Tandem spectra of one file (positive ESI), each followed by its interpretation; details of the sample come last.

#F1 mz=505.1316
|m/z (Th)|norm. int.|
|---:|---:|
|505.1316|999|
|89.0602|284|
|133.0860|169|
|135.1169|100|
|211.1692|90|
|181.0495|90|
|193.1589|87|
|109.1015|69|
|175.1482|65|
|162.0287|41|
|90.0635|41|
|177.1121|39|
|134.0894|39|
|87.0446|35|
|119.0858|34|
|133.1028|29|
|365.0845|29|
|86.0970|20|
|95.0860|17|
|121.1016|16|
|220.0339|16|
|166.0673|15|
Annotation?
Tentatively COc1ccc(OC2OC(COC(=O)c3cc(OC)c(O)c(OC)c3)C(O)C(O)C2O)c(O)c1 or a related isomer (C22H26O12, [M+Na]+). Observed at 2.6 min.

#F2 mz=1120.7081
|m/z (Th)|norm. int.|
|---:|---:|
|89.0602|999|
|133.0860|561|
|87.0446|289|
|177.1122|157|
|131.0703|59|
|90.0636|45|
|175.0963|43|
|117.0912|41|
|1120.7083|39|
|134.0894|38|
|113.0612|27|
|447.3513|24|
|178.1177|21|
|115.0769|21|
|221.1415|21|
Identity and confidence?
Fragments with one fitting formula: 131.0703 C6H11O3+, 89.0602 C4H9O2+, 87.0446 C4H7O2+. Often a marker: 89.0602 (polyethylene glycol unit); isomers are possible. Formula: undetermined. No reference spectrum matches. Observed at 3.0 min.

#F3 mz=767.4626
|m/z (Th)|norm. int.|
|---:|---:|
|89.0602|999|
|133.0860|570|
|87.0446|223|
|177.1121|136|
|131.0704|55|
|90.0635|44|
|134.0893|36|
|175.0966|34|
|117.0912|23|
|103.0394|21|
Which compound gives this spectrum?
Likely HO-PEG17-OH, OCCOCCOCCOCCOCCOCCOCCOCCOCCOCCOCCOCCOCCOCCOCCOCCOCCO (C34H70O18, [M+H]+). Observed at 2.7 min.
Possible structures for C34H70O18 [M+H]+ (probability): HO-PEG17-OH, OCCOCCOCCOCCOCCOCCOCCOCCOCCOCCOCCOCCOCCOCCOCCOCCOCCO: 80%; none of these: 20%

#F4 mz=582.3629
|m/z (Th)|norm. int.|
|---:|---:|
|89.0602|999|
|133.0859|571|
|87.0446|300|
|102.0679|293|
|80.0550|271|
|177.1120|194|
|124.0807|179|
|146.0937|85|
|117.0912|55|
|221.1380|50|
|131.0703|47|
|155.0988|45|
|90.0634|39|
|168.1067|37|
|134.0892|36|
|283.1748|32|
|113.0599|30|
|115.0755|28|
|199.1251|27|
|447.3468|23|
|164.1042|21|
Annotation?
Fragments with one fitting formula: 117.0912 C6H13O2+, 89.0602 C4H9O2+, 87.0446 C4H7O2+. Often a marker: 89.0602 (polyethylene glycol unit); isomers are possible. Formula: undetermined. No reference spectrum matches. Observed at 4.0 min.

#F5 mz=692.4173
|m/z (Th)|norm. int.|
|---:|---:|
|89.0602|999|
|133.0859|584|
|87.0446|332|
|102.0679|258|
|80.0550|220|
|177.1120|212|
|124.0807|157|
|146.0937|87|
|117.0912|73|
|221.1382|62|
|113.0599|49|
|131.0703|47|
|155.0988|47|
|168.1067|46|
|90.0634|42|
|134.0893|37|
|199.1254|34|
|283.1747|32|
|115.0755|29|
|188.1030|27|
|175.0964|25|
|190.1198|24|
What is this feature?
Fragments with one fitting formula: 117.0912 C6H13O2+, 89.0602 C4H9O2+, 87.0446 C4H7O2+. Often a marker: 89.0602 (polyethylene glycol unit); isomers are possible. Formula: undetermined. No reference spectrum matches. Observed at 4.0 min.

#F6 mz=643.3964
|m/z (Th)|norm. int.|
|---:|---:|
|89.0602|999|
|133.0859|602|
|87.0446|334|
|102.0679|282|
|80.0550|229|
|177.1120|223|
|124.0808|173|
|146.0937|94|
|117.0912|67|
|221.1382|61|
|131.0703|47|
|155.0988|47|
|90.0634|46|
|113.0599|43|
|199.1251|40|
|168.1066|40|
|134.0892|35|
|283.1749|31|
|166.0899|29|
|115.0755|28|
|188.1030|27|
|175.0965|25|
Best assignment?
Fragments with one fitting formula: 117.0912 C6H13O2+, 89.0602 C4H9O2+, 87.0446 C4H7O2+. Often a marker: 89.0602 (polyethylene glycol unit); isomers are possible. Formula: undetermined. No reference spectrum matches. Observed at 4.0 min.

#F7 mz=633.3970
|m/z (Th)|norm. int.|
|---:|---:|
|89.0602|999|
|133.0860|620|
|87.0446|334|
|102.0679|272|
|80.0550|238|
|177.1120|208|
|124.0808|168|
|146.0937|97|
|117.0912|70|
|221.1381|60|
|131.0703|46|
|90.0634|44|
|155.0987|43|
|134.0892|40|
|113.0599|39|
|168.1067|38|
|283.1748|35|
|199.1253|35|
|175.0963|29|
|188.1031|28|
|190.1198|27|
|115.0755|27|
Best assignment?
Fragments with one fitting formula: 117.0912 C6H13O2+, 89.0602 C4H9O2+, 87.0446 C4H7O2+. Often a marker: 89.0602 (polyethylene glycol unit); isomers are possible. Formula: undetermined. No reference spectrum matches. Observed at 4.0 min.

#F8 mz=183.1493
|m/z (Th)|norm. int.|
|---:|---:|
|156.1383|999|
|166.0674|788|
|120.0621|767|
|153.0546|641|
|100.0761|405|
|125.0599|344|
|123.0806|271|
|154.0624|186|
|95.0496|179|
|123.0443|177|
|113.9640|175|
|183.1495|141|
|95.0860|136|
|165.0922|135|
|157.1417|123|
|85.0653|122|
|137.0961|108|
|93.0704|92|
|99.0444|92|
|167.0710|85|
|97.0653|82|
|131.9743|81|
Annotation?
Losses from the precursor: HCN to 156.1383. Tentative composition C10H19N2O+. Some main peaks are unassigned, so the spectrum may be mixed. Observed at 3.0 min.

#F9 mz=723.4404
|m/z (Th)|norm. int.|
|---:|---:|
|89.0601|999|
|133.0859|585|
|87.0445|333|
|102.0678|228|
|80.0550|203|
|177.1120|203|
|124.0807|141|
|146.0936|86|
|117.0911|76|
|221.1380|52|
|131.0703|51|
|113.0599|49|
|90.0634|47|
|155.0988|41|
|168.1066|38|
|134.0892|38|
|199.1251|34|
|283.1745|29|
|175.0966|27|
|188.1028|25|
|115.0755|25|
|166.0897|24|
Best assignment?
Fragments with one fitting formula: 117.0911 C6H13O2+, 89.0601 C4H9O2+, 87.0445 C4H7O2+. Often a marker: 89.0601 (polyethylene glycol unit); isomers are possible. Formula: undetermined. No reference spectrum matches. Observed at 4.0 min.

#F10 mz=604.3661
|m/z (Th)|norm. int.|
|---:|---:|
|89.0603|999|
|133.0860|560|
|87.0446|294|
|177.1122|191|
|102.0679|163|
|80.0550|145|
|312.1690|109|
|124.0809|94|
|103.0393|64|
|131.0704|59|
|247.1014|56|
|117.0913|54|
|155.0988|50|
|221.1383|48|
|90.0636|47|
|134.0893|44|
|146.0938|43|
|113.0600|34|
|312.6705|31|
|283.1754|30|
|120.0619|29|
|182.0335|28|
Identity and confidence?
Fragments with one fitting formula: 131.0704 C6H11O3+, 117.0913 C6H13O2+, 103.0393 C4H7O3+, 89.0603 C4H9O2+, 87.0446 C4H7O2+. Often a marker: 89.0603 (polyethylene glycol unit); isomers are possible. Formula: undetermined. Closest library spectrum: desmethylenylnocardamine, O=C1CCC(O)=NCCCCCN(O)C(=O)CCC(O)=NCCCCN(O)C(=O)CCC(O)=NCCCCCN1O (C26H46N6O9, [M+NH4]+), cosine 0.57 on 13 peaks; too weak to name it. Observed at 3.5 min.

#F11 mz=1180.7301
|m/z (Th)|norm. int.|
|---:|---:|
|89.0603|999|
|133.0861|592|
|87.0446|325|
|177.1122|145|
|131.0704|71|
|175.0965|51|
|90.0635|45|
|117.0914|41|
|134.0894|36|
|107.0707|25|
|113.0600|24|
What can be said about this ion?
[M+NH4]+ of C52H106O27; best candidate, uncertain: OCCOCCOCCOCCOCCOCCOCCOCCOCCOCCOCCOCCOCCOCCOCCOCCOCCOCCOCCOCCOCCOCCOCCOCCOCCOCCO. Observed at 3.1 min.
Possible structures for C52H106O27 [M+NH4]+ (probability): OCCOCCOCCOCCOCCOCCOCCOCCOCCOCCOCCOCCOCCOCCOCCOCCOCCOCCOCCOCCOCCOCCOCCOCCOCCOCCO: 56%; none of these: 44%

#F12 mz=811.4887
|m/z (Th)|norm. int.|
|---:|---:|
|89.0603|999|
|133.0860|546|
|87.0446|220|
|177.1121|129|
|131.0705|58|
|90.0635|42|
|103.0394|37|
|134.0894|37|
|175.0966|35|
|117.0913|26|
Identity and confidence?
Tentative composition C36H75O19+. Observed at 2.8 min.

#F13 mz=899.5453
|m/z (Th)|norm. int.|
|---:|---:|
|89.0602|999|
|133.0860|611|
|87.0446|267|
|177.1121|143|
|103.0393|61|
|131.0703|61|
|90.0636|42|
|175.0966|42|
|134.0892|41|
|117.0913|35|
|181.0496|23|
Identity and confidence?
Tentative composition C40H83O21+. Observed at 2.9 min.

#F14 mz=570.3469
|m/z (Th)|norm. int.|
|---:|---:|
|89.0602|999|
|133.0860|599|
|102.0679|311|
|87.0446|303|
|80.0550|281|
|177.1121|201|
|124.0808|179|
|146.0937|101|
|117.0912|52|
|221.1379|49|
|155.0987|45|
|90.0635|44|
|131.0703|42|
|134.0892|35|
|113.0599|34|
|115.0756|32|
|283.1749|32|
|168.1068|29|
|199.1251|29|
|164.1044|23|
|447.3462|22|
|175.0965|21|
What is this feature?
Fragments with one fitting formula: 117.0912 C6H13O2+, 89.0602 C4H9O2+, 87.0446 C4H7O2+. Often a marker: 89.0602 (polyethylene glycol unit); isomers are possible. Formula: undetermined. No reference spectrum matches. Observed at 4.0 min.

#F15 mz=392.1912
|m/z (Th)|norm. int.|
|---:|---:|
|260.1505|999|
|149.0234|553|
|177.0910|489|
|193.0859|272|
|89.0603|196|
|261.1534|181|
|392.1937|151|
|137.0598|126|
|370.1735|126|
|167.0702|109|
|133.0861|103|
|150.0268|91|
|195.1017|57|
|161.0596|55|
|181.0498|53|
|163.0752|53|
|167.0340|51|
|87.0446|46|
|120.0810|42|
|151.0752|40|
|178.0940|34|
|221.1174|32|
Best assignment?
Probably not a sample metabolite as such: magnesium adduct ion, MgC16H33N2O5Cl+. Observed at 2.6 min.

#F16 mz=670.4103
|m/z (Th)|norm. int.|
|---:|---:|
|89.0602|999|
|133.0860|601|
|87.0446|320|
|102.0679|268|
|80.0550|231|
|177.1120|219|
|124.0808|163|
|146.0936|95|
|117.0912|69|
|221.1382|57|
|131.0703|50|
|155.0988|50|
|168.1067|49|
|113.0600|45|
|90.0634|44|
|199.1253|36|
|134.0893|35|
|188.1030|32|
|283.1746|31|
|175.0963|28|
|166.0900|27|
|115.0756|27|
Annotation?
Fragments with one fitting formula: 117.0912 C6H13O2+, 89.0602 C4H9O2+, 87.0446 C4H7O2+. Often a marker: 89.0602 (polyethylene glycol unit); isomers are possible. Formula: undetermined. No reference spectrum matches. Observed at 4.0 min.

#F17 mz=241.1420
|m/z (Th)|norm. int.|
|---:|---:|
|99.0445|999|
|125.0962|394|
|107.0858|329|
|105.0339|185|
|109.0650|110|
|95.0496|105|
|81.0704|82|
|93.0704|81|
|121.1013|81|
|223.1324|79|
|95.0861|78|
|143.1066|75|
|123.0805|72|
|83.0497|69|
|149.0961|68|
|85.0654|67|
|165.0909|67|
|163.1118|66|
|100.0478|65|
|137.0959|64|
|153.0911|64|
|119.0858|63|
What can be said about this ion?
Likely formula C13H20O4 ([M+H]+, ion C13H21O4+). Observed at 2.4 min.
Possible structures for C13H20O4 [M+H]+ (probability): 6,6-dimethylundecane-2,5,7,10-tetrone, CC(=O)CCC(=O)C(C)(C)C(=O)CCC(C)=O (in silico): 13%; tridecane-2,5,9,12-tetrone, CC(=O)CCC(=O)CCCC(=O)CCC(C)=O: 8%; CC12CCC3(OO1)C(C)(C)CCC(=O)C3(C)O2: 3%; none of these: 76%

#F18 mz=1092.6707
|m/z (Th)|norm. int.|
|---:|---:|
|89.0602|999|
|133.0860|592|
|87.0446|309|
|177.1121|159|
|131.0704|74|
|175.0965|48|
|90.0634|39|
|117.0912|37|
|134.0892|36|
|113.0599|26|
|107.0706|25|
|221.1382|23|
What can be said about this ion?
Likely OCCOCCOCCOCCOCCOCCOCCOCCOCCOCCOCCOCCOCCOCCOCCOCCOCCOCCOCCOCCOCCOCCOCCOCCO (C48H98O25, [M+NH4]+). Observed at 3.0 min.
Possible structures for C48H98O25 [M+NH4]+ (probability): OCCOCCOCCOCCOCCOCCOCCOCCOCCOCCOCCOCCOCCOCCOCCOCCOCCOCCOCCOCCOCCOCCOCCOCCO: 71%; none of these: 29%

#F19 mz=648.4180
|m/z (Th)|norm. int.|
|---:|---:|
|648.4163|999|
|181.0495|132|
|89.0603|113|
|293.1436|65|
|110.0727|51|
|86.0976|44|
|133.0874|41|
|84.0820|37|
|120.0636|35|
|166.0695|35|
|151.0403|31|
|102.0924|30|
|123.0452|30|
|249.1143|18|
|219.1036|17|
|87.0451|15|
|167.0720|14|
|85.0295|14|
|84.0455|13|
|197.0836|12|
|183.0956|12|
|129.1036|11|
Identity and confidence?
Fragments with one fitting formula: 89.0603 C4H9O2+. Often a marker: 89.0603 (polyethylene glycol unit); isomers are possible. Formula: undetermined. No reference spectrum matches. Observed at 2.4 min.

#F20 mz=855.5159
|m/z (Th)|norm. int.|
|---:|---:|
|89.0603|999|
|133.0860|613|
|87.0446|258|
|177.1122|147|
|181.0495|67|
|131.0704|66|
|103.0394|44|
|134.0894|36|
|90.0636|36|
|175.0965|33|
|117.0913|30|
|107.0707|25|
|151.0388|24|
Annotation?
Tentative composition C38H79O20+. Observed at 2.8 min.
Possible structures for C38H78O20 [M+H]+ (probability): OCCOCCOCCOCCOCCOCCOCCOCCOCCOCCOCCOCCOCCOCCOCCOCCOCCOCCOCCO: 39%; none of these: 61%

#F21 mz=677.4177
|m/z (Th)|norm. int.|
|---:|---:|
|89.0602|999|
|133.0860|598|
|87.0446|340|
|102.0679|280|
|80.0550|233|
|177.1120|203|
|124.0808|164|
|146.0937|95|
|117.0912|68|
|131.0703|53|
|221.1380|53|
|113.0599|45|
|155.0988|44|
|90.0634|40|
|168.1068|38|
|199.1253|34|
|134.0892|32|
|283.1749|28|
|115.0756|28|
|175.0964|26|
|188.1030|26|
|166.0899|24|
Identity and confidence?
Fragments with one fitting formula: 131.0703 C6H11O3+, 117.0912 C6H13O2+, 89.0602 C4H9O2+, 87.0446 C4H7O2+. Often a marker: 89.0602 (polyethylene glycol unit); isomers are possible. Formula: undetermined. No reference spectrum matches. Observed at 4.0 min.

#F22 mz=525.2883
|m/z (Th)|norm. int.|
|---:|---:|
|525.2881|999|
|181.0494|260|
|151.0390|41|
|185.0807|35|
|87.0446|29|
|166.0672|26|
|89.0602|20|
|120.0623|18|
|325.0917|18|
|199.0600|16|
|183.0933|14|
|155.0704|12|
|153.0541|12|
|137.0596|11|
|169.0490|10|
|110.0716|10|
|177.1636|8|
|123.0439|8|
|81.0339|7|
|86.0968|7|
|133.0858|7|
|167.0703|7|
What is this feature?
Likely undecaethylene glycol, OCCOCCOCCOCCOCCOCCOCCOCCOCCOCCOCCO (C22H46O12, [M+Na]+). Another ion of the same compound would help confirm this. Observed at 2.4 min.

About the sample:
Species named by the depositors: Homo sapiens
Mass spectrometer: Q Exactive
Preparation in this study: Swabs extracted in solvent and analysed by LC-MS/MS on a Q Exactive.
Material: car surface swab
Area: driver
Project: MS Group 3 through 3
